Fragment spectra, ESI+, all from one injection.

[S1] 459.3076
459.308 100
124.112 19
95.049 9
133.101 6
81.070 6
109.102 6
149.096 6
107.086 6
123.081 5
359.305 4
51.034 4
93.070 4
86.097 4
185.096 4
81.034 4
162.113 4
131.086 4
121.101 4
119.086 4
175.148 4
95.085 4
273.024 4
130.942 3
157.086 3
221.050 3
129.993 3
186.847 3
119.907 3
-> Fragments with one fitting formula: 162.113 C7H16NO3+, 157.086 C8H13O3+, 149.096 C10H13O+, 133.101 C10H13+, 131.086 C10H11+, 124.112 C8H14N+, 123.081 C8H11O+, 121.101 C9H13+, 119.086 C9H11+, 109.102 C8H13+, 107.086 C8H11+, 95.085 C7H11+, 95.049 C6H7O+, 93.070 C7H9+, 86.097 C5H12N+, 81.070 C6H9+, 81.034 C5H5O+. Possible markers: 86.097 (leucine or isoleucine immonium). Formula candidates: C23H43N2O7+, score 0.09. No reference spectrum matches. Observed at 235 s.

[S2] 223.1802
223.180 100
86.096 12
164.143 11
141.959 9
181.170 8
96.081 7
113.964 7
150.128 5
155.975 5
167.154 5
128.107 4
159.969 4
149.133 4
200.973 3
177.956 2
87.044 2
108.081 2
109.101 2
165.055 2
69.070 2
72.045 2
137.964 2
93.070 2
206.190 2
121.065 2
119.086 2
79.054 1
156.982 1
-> C13H23N2O+; most likely C13H22N2O as [M+H]+. No structure assigned. This scan alone may not settle the call. Observed at 228 s.
Assigned peaks: 69.070 C5H9+; 72.045 C3H6NO+; 79.054 C6H7+; 86.096 C5H12N+; 93.070 C7H9+; 96.081 C6H10N+; 108.081 C7H10N+; 109.101 C8H13+; 119.086 C9H11+; 121.065 C8H9O+; 128.107 C7H14NO+ (loss of C6H9N); 149.133 C11H17+ (loss of C2H6N2O); 150.128 C10H16N+ (loss of C3H7NO); 164.143 C11H18N+ (loss of C2H5NO); 167.154 C10H19N2+ (loss of C3H4O); 181.170 C11H21N2+ (loss of C2H2O); 223.180 C13H23N2O+ precursor

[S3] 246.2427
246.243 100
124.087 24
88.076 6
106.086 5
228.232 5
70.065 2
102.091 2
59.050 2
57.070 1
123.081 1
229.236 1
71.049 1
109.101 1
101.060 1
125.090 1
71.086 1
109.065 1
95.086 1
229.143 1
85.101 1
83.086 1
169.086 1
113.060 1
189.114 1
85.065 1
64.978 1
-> The ion is C14H32NO2+. Observed at 222 s.

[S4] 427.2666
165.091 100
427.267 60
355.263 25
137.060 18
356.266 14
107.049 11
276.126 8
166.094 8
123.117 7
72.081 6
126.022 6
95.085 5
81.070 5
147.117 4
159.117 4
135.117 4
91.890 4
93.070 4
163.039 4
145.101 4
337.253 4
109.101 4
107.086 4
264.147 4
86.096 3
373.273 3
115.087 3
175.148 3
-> Probably MG 18:1;O3, C21H40O7, as [M+Na]+. Another ion of the same compound would help confirm this. Observed at 224 s.
Assigned peaks: 81.070 C6H9+; 95.085 C7H11+; 107.049 C7H7O+; 123.117 C9H15+; 135.117 C10H15+; 137.060 C8H9O2+; 147.117 C11H15+; 159.117 C12H15+; 165.091 C10H13O2+; 427.267 C21H40NaO7+ precursor

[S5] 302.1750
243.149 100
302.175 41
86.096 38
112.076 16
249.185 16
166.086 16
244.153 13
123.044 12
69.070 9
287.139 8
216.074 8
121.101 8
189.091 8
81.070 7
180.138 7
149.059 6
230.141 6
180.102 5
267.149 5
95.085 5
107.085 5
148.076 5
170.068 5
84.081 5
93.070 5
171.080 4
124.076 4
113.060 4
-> C18H24NO3+; most likely C18H23NO3 as [M+H]+. No structure assigned. Observed at 238 s.

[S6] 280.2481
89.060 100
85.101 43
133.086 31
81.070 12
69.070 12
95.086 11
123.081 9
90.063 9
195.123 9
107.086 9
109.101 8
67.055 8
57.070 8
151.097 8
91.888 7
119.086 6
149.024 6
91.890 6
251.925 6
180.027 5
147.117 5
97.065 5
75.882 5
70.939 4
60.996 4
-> Ion formula probably C14H34NO4+. The call may need more than this one scan. Observed at 237 s.
Assigned peaks: 57.070 C4H9+; 67.055 C5H7+; 69.070 C5H9+; 81.070 C6H9+; 85.101 C6H13+; 95.086 C7H11+; 97.065 C6H9O+; 107.086 C8H11+; 109.101 C8H13+; 119.086 C9H11+; 123.081 C8H11O+; 147.117 C11H15+; 151.097 C6H15O4+
Ranked candidates for C14H30O4 [M+NH4]+: 2-[2-(2-octoxyethoxy)ethoxy]ethanol, CCCCCCCCOCCOCCOCCO (0.31); not listed (0.69)

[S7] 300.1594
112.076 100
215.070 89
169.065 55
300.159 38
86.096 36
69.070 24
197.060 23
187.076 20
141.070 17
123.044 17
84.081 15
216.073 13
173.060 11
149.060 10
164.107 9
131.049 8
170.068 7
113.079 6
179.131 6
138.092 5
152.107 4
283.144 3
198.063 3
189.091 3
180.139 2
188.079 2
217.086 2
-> [M+H]+ of C18H21NO3; best candidate, uncertain: O=C(C=CC=CC=Cc1ccc(O)c(O)c1)N1CCCCC1. Observed at 239 s.
Assigned peaks: 69.070 C5H9+; 84.081 C5H10N+; 86.096 C5H12N+; 112.076 C6H10NO+; 123.044 C7H7O2+; 131.049 C9H7O+; 138.092 C8H12NO+; 141.070 C11H9+; 149.060 C9H9O2+; 164.107 C10H14NO+; 169.065 C12H9O+; 173.060 C11H9O2+; 187.076 C12H11O2+; 197.060 C13H9O2+; 215.070 C13H11O3+ (loss of C5H11N); 300.159 C18H22NO3+ precursor
Ranked candidates for C18H21NO3 [M+H]+: O=C(C=CC=CC=Cc1ccc(O)c(O)c1)N1CCCCC1 (0.56); not listed (0.44)

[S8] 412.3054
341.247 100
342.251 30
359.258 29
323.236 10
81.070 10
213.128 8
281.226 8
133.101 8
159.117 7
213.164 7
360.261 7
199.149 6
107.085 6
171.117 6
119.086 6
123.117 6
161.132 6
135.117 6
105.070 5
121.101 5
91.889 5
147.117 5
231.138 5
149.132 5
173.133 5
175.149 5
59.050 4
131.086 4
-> [M+NH4]+ of C23H38O5; best candidate, uncertain: Norcholic acid, CC(CC(=O)O)C1CCC2C3C(O)CC4CC(O)CCC4(C)C3CC(O)C12C. Likely class: Steroids and steroid derivatives. Observed at 240 s.
Assigned peaks: 59.050 C3H7O+; 81.070 C6H9+; 105.070 C8H9+; 107.085 C8H11+; 119.086 C9H11+; 121.101 C9H13+; 123.117 C9H15+; 131.086 C10H11+; 133.101 C10H13+; 135.117 C10H15+; 147.117 C11H15+; 149.132 C11H17+; 159.117 C12H15+; 161.132 C12H17+; 171.117 C13H15+; 173.133 C13H17+; 175.149 C13H19+; 199.149 C15H19+; 213.128 C15H17O+; 213.164 C16H21+; 281.226 C21H29+; 323.236 C23H31O+ (loss of H11NO4); 341.247 C23H33O2+ (loss of H9NO3); 359.258 C23H35O3+ (loss of 2 H2O + NH3)
Ranked candidates for C23H38O5 [M+NH4]+: Norcholic acid, CC(CC(=O)O)C1CCC2C3C(O)CC4CC(O)CCC4(C)C3CC(O)C12C (0.52); CC(CCC(=O)O)C1CCC2C1C(O)CC1C2C(O)CC2CC(O)CCC21C (0.08); CC(CCC(=O)O)C1CCC2C3C(O)CC4CC(O)CCC4C3CC(O)C12C (0.05); Noravicholic acid, CC(CC(=O)O)C1C(O)CC2C3C(O)CC4CC(O)CCC4(C)C3CCC21C (0.04); CC(CCC(=O)O)C1C(O)CC2C1CCC1C2C(O)CC2CC(O)CCC21C (0.04); not listed (0.27)

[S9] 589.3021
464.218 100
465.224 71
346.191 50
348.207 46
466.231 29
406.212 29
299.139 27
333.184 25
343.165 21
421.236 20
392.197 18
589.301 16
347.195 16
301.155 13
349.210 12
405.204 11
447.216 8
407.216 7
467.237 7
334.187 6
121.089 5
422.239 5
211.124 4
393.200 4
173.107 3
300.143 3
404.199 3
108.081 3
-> C33H41N4O6+; most likely C33H40N4O6 as [M+H]+. No structure assigned. Likely class: Tetrapyrroles and derivatives. Observed at 222 s.
Assigned peaks: 211.124 C14H15N2+; 299.139 C17H19N2O3+; 301.155 C17H21N2O3+; 333.184 C21H23N3O+•; 343.165 C19H23N2O4+; 346.191 C22H24N3O+; 348.207 C22H26N3O+; 392.197 C23H26N3O3+; 405.204 C24H27N3O3+•; 406.212 C24H28N3O3+; 421.236 C25H31N3O3+•; 447.216 C28H31O5+; 464.218 C26H30N3O5+; 589.301 C33H41N4O6+ precursor
Ranked candidates for C33H40N4O6 [M+H]+: CC=C1C(=CC2=NC(=Cc3[nH]c(CC4NC(=O)C(CC)=C4C)c(C)c3CCC(=O)O)C(CCC(=O)O)=C2C)NC(=O)C1C (in silico) (0.13); not listed (0.87)

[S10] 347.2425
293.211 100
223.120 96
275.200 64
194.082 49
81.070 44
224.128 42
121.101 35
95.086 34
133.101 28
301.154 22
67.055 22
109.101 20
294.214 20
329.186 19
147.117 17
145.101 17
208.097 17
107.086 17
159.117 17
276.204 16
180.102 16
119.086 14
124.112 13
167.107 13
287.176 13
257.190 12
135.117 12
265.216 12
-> C18H35O6+; most likely C18H34O6 as [M+H]+. No structure assigned. Observed at 228 s.
Assigned peaks: 67.055 C5H7+; 81.070 C6H9+; 95.086 C7H11+; 107.086 C8H11+; 109.101 C8H13+; 119.086 C9H11+; 121.101 C9H13+; 133.101 C10H13+; 135.117 C10H15+; 145.101 C11H13+; 147.117 C11H15+; 159.117 C12H15+; 167.107 C10H15O2+; 257.190 C18H25O+ (loss of H10O5); 265.216 C17H29O2+ (loss of CH6O4); 275.200 C18H27O2+ (loss of H8O4); 293.211 C18H29O3+ (loss of 3 H2O)
Ranked candidates for C18H34O6 [M+H]+: Phloionic acid, O=C(O)CCCCCCCC(O)C(O)CCCCCCCC(=O)O (0.23); 13-(2,3-dihydroxycyclopentyl)-6,7-dihydroxytridecanoic acid, O=C(O)CCCCC(O)C(O)CCCCCCC1CCC(O)C1O (0.03); not listed (0.74)

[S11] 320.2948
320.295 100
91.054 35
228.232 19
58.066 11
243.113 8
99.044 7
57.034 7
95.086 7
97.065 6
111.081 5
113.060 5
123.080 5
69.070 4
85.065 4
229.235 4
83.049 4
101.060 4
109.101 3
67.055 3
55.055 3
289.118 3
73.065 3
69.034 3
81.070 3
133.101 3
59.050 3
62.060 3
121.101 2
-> C21H38NO+; most likely C21H38NO as [M]+. No structure assigned. Likely class: Benzene and substituted derivatives. Observed at 229 s.
Assigned peaks: 55.055 C4H7+; 57.034 C3H5O+; 58.066 C3H8N+; 59.050 C3H7O+; 62.060 C2H8NO+; 67.055 C5H7+; 69.034 C4H5O+; 69.070 C5H9+; 73.065 C4H9O+; 81.070 C6H9+; 83.049 C5H7O+; 85.065 C5H9O+; 91.054 C7H7+; 95.086 C7H11+; 97.065 C6H9O+; 109.101 C8H13+; 111.081 C7H11O+; 121.101 C9H13+; 123.080 C8H11O+; 133.101 C10H13+; 228.232 C14H30NO+ (loss of C7H8); 320.295 C21H38NO+ precursor
Ranked candidates for C21H38NO [M]+: benzyl-(12-hydroxydodecyl)-dimethylazanium, C[N+](C)(CCCCCCCCCCCCO)Cc1ccccc1 (0.45); not listed (0.55)

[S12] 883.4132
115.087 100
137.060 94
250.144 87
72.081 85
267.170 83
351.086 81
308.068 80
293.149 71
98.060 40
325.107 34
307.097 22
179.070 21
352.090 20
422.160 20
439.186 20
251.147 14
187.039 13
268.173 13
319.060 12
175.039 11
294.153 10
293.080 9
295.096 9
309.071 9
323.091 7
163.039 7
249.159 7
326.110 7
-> Ion formula probably C48H59N4O12+. Observed at 225 s.
Assigned peaks: 72.081 C4H10N+; 98.060 C5H8NO+; 115.087 C5H11N2O+; 137.060 C8H9O2+; 163.039 C9H7O3+; 175.039 C10H7O3+; 179.070 C10H11O3+; 187.039 C11H7O3+; 249.159 C14H21N2O2+; 250.144 C14H20NO3+; 267.170 C14H23N2O3+; 293.080 C18H13O4+; 293.149 C15H21N2O4+; 295.096 C18H15O4+; 319.060 C19H11O5+; 323.091 C19H15O5+; 325.107 C19H17O5+; 351.086 C20H15O6+; 422.160 C24H24NO6+; 439.186 C24H27N2O6+

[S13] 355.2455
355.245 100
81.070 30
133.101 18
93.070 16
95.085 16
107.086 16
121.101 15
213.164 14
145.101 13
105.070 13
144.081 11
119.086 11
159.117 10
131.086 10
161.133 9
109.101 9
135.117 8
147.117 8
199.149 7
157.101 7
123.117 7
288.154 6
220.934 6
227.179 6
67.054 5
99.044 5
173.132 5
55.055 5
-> Fragments with one fitting formula: 173.132 C13H17+, 161.133 C12H17+, 159.117 C12H15+, 157.101 C12H13+, 147.117 C11H15+, 145.101 C11H13+, 144.081 C10H10N+, 135.117 C10H15+, 133.101 C10H13+, 131.086 C10H11+, 123.117 C9H15+, 121.101 C9H13+, 119.086 C9H11+, 109.101 C8H13+, 107.086 C8H11+, 105.070 C8H9+, 99.044 C5H7O2+, 95.085 C7H11+, 93.070 C7H9+, 81.070 C6H9+, 67.054 C5H7+, 55.055 C4H7+. No confident formula. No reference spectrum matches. Observed at 229 s.

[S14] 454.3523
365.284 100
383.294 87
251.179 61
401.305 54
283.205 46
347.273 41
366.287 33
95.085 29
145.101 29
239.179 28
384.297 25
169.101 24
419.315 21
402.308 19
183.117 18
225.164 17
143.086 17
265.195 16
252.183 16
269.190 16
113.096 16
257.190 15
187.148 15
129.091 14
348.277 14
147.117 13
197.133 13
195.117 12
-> C26H48NO5+; most likely C26H44O5 as [M+NH4]+. No structure assigned. Likely class: Steroids and steroid derivatives. Observed at 235 s.
Assigned peaks: 95.085 C7H11+; 113.096 C7H13O+; 129.091 C7H13O2+; 143.086 C11H11+; 145.101 C11H13+; 147.117 C11H15+; 169.101 C13H13+; 183.117 C14H15+; 187.148 C14H19+; 195.117 C15H15+; 197.133 C15H17+; 225.164 C17H21+; 239.179 C18H23+; 365.284 C26H37O+ (loss of H11NO4); 383.294 C26H39O2+ (loss of H9NO3); 401.305 C26H41O3+ (loss of 2 H2O + NH3); 419.315 C26H43O4+ (loss of H2O + NH3)

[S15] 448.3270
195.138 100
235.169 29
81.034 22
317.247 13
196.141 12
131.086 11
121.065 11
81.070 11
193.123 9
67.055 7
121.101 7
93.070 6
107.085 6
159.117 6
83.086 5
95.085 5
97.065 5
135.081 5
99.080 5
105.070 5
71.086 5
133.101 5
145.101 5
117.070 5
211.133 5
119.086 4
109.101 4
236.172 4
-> Ion formula probably C23H46NO7+. Another ion of the same compound would help confirm this. Observed at 240 s.
Assigned peaks: 67.055 C5H7+; 71.086 C5H11+; 81.034 C5H5O+; 81.070 C6H9+; 83.086 C6H11+; 93.070 C7H9+; 95.085 C7H11+; 97.065 C6H9O+; 99.080 C6H11O+; 105.070 C8H9+; 107.085 C8H11+; 109.101 C8H13+; 117.070 C9H9+; 119.086 C9H11+; 121.065 C8H9O+; 121.101 C9H13+; 131.086 C10H11+; 133.101 C10H13+; 135.081 C9H11O+; 145.101 C11H13+; 159.117 C12H15+; 193.123 C12H17O2+; 195.138 C12H19O2+; 211.133 C12H19O3+; 235.169 C15H23O2+; 317.247 C21H33O2+

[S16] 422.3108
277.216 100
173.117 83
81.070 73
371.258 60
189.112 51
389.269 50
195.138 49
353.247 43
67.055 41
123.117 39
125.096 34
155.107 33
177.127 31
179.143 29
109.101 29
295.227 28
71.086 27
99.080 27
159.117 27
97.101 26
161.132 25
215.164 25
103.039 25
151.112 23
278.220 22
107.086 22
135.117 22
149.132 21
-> Probably MG 18:1;O3, C21H40O7, as [M+NH4]+. Observed at 228 s.
Assigned peaks: 67.055 C5H7+; 71.086 C5H11+; 81.070 C6H9+; 97.101 C7H13+; 99.080 C6H11O+; 103.039 C4H7O3+; 107.086 C8H11+; 109.101 C8H13+; 123.117 C9H15+; 125.096 C8H13O+; 135.117 C10H15+; 149.132 C11H17+; 151.112 C10H15O+; 155.107 C9H15O2+; 159.117 C12H15+; 161.132 C12H17+; 173.117 C9H17O3+; 177.127 C12H17O+; 179.143 C12H19O+; 189.112 C9H17O4+; 195.138 C12H19O2+; 215.164 C12H23O3+; 277.216 C18H29O2+; 295.227 C18H31O3+

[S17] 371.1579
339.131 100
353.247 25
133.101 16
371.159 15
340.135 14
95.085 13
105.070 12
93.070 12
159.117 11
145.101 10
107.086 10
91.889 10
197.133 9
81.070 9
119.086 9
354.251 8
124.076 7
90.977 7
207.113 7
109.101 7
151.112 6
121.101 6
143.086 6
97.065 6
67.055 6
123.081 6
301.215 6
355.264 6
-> Precursor loses CH4O to 339.131. Fragments with one fitting formula: 159.117 C12H15+, 151.112 C10H15O+, 145.101 C11H13+, 143.086 C11H11+, 133.101 C10H13+, 124.076 C7H10NO+, 123.081 C8H11O+, 121.101 C9H13+, 119.086 C9H11+, 109.101 C8H13+, 107.086 C8H11+, 105.070 C8H9+, 97.065 C6H9O+, 95.085 C7H11+, 93.070 C7H9+, 81.070 C6H9+, 67.055 C5H7+. No confident formula. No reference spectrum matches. Observed at 221 s.

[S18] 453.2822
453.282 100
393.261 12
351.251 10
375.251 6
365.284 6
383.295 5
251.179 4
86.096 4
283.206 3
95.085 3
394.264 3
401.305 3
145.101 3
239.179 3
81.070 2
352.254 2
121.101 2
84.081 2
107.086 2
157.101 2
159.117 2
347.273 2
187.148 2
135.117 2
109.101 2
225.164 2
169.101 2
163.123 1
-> Precursor loses C2H4O2 to 393.261. Fragments with one fitting formula: 169.101 C13H13+, 163.123 C10H15N2+, 159.117 C12H15+, 157.101 C12H13+, 145.101 C11H13+, 135.117 C10H15+, 121.101 C9H13+, 109.101 C8H13+, 107.086 C8H11+, 95.085 C7H11+, 86.096 C5H12N+, 84.081 C5H10N+, 81.070 C6H9+. Possible markers: 86.096 (leucine or isoleucine immonium), 84.081 (lysine or pipecolate immonium). No confident formula. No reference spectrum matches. Observed at 238 s.

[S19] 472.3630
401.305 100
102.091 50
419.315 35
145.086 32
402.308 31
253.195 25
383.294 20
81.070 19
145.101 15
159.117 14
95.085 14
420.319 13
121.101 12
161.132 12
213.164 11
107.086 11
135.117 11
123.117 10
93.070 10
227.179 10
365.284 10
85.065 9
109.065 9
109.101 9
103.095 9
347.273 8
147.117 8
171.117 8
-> Ion formula probably C26H50NO6+. Likely class: Steroids and steroid derivatives. Observed at 230 s.
Assigned peaks: 81.070 C6H9+; 85.065 C5H9O+; 93.070 C7H9+; 95.085 C7H11+; 107.086 C8H11+; 109.065 C7H9O+; 109.101 C8H13+; 121.101 C9H13+; 123.117 C9H15+; 135.117 C10H15+; 145.086 C7H13O3+; 145.101 C11H13+; 147.117 C11H15+; 159.117 C12H15+; 161.132 C12H17+; 171.117 C13H15+; 213.164 C16H21+; 227.179 C17H23+; 253.195 C19H25+; 383.294 C26H39O2+ (loss of H11NO4); 401.305 C26H41O3+ (loss of H9NO3); 419.315 C26H43O4+ (loss of 2 H2O + NH3)

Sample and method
Organism: Homo sapiens
Acquired on: Q Exactive
Material: stool
Clinical group: schizophrenia
Method: positive mode, Q Exactive
Project: Schizophrenia and aging study
Keywords: Metabolomics, Stool, LC/MS
Repository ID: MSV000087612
